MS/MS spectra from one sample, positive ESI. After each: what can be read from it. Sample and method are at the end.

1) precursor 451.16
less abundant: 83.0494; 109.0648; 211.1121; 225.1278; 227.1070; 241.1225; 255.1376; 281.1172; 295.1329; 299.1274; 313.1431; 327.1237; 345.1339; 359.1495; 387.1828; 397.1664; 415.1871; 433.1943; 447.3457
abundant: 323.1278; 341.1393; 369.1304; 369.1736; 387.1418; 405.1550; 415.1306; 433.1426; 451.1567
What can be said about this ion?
Fragments with one fitting formula: 109.0648 C7H9O+, 83.0494 C5H7O+. RT = 4.7 min

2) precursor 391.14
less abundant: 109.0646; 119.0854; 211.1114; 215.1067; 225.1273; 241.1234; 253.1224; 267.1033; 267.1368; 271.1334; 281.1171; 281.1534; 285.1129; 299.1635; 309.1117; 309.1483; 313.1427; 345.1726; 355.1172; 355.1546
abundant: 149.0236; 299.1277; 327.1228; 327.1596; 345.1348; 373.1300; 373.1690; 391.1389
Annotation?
Fragments with one fitting formula: 119.0854 C9H11+, 109.0646 C7H9O+. RT = 4.4 min

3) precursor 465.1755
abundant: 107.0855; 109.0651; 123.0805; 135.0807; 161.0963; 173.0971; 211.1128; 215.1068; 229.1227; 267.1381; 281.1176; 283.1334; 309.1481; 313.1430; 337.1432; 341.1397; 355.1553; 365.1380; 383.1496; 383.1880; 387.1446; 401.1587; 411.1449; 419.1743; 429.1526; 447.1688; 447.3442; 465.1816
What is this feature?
Fragments with one fitting formula: 135.0807 C9H11O+, 123.0805 C8H11O+, 109.0651 C7H9O+, 107.0855 C8H11+. RT = 4.7 min

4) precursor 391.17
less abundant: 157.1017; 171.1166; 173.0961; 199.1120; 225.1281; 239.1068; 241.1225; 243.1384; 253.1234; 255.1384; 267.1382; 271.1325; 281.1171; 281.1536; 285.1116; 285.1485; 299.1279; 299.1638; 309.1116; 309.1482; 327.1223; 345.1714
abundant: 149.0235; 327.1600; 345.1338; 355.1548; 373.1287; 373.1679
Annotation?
Fragments with one fitting formula: 171.1166 C13H15+. RT = 4.9 min

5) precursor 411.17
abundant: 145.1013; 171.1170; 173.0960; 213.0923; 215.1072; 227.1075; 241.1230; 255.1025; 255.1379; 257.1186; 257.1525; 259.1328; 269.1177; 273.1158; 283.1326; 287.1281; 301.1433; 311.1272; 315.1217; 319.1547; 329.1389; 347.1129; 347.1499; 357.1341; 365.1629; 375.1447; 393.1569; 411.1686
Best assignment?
Likely metal adduct ion. A better scan would help confirm this. Estimated probability 0.70. RT = 4.7 min

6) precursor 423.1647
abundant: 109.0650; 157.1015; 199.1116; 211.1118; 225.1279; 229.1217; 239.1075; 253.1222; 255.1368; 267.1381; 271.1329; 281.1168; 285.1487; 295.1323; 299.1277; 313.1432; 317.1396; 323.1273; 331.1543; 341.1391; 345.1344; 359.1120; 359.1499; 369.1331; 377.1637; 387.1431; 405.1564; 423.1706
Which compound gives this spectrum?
Fragments with one fitting formula: 109.0650 C7H9O+. RT = 4.7 min

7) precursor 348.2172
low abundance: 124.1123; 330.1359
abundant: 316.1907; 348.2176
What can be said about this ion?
Fragments with one fitting formula: 124.1123 C8H14N+. RT = 4.8 min

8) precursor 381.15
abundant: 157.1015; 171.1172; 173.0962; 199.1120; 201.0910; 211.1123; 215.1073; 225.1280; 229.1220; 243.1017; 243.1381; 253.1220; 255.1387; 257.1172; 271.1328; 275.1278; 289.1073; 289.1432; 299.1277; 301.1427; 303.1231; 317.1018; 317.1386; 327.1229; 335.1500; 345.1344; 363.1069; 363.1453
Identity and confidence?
Fragments with one fitting formula: 171.1172 C13H15+. RT = 4.6 min

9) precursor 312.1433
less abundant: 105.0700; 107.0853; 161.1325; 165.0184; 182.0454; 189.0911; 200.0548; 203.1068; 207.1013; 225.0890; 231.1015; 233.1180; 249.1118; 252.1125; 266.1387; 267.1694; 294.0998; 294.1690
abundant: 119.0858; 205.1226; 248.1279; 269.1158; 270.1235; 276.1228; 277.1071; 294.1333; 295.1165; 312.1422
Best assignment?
Fragments with one fitting formula: 161.1325 C12H17+, 119.0858 C9H11+, 107.0853 C8H11+, 105.0700 C8H9+. RT = 4.5 min

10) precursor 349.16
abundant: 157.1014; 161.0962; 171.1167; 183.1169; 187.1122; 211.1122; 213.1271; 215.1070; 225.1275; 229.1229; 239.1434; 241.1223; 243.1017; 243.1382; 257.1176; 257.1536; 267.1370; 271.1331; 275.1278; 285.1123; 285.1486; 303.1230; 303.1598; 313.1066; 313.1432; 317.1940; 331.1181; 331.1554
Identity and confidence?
Fragments with one fitting formula: 171.1167 C13H15+. RT = 4.8 min

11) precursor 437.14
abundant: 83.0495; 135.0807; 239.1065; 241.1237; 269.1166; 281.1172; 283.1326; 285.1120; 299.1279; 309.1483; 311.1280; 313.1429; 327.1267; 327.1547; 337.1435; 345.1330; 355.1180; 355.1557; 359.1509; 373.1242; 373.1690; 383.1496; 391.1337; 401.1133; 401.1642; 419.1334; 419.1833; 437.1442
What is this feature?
Likely metal adduct ion. Estimated probability 0.66. RT = 4.4 min

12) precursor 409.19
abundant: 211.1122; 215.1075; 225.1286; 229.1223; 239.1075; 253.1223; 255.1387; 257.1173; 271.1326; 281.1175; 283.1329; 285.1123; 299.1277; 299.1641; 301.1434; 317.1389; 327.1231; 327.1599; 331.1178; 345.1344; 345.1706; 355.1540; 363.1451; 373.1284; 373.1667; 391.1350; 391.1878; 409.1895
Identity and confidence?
Reads as calcium adduct ion (CaC17H36NO5Cl+). Estimated probability 0.71. RT = 4.8 min

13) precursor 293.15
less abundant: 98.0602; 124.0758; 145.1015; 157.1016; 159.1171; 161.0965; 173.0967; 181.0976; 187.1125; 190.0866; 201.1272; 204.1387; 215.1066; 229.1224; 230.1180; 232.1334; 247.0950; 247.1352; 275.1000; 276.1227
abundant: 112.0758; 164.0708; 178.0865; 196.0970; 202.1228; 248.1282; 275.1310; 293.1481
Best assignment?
Fragments with one fitting formula: 159.1171 C12H15+, 145.1015 C11H13+, 124.0758 C7H10NO+, 112.0758 C6H10NO+, 98.0602 C5H8NO+. RT = 4.6 min

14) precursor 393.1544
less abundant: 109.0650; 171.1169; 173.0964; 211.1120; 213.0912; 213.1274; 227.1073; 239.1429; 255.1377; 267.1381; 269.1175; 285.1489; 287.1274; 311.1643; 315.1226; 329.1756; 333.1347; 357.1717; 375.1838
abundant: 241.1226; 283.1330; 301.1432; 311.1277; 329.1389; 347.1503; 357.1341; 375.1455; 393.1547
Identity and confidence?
Fragments with one fitting formula: 171.1169 C13H15+, 109.0650 C7H9O+. RT = 4.8 min

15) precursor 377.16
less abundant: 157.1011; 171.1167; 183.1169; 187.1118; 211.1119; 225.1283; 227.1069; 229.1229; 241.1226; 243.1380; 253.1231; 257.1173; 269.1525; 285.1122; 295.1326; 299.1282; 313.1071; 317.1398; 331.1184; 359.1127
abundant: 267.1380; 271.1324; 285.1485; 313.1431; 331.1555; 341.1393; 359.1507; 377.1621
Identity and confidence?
Fragments with one fitting formula: 171.1167 C13H15+. RT = 4.8 min

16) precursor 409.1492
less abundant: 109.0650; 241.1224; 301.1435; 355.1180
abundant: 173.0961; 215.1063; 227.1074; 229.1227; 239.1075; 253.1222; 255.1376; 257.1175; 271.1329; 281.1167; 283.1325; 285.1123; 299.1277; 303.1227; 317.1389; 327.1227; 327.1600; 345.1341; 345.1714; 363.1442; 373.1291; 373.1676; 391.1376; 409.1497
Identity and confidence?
Fragments with one fitting formula: 109.0650 C7H9O+. RT = 4.5 min

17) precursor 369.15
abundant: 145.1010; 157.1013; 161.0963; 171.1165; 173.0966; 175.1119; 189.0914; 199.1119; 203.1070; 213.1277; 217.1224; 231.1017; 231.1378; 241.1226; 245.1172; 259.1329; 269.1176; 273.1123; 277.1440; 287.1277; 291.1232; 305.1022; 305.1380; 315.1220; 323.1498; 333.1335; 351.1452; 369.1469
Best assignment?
Fragments with one fitting formula: 171.1165 C13H15+, 145.1010 C11H13+. RT = 4.7 min

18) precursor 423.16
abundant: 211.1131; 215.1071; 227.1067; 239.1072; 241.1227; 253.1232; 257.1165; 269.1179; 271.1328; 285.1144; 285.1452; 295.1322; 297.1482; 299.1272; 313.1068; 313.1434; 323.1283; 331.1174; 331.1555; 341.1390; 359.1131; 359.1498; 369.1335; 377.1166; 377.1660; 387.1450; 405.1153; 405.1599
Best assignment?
Not annotated. RT = 4.4 min

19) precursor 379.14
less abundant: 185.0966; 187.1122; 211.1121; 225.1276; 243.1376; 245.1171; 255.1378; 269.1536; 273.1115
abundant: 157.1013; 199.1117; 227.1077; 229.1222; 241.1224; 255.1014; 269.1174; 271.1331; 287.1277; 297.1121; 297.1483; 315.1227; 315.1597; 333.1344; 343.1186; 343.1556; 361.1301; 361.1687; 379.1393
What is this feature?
Unknown. RT = 4.4 min

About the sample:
Source given for the study: environmental samples
Instrument: Q Exactive
Preparation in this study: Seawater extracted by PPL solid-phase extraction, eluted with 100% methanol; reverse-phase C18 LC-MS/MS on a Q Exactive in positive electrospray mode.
Latitude and longitude as deposited: 34.85 N, 121.44 W
Method: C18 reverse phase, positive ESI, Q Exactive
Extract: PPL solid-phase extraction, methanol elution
Material: seawater dissolved organic matter
Study: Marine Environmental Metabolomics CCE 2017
